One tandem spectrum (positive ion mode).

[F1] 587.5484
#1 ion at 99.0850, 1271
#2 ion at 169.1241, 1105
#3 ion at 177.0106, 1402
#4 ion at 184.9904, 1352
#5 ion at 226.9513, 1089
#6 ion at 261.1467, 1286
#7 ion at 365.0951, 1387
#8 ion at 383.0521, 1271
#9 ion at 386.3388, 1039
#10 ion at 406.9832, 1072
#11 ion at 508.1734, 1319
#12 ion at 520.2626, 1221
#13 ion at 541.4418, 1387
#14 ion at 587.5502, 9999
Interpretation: Ion formula probably C36H72N2NaO2+. Another ion of the same compound would help confirm this. Eluted at 632 s.

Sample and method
Acquired on: maXis
This injection: run type: blank; method: RPLC positive mode, maXis impact HD
Study: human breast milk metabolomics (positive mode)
